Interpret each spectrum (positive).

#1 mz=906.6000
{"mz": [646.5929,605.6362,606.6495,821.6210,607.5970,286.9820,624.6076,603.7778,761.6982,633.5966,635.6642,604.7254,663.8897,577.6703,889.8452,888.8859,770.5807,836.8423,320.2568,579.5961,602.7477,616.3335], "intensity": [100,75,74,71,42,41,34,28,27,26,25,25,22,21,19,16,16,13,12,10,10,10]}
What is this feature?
Ion formula probably C47H89NO13P+. Observed at 82.6 min.

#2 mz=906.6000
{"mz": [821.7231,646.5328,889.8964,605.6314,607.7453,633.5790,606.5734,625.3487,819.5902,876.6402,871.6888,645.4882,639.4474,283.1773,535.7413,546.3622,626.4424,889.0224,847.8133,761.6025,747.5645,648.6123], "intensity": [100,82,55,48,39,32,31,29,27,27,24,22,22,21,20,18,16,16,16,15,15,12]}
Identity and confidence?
Ion formula probably C47H89NO13P+. This ion alone may not settle the call. Observed at 88.0 min.

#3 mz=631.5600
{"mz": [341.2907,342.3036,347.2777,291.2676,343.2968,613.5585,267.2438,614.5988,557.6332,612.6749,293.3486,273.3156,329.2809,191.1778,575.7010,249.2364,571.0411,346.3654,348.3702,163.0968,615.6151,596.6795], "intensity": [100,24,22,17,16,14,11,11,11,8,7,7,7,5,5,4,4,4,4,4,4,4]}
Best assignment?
Ion formula probably C41H75O4+. Observed at 89.0 min.

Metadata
Source: Homo sapiens
MS platform: LTQ Orbitrap Velos
Preparation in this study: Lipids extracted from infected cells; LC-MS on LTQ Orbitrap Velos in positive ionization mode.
Material: cells
Method: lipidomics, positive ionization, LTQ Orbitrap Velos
Dose: MOI 5
Strain: 2B4
Treatment: icSARS-CoV delta ORF6 mutant infection
Time: 72 h post-infection
Title: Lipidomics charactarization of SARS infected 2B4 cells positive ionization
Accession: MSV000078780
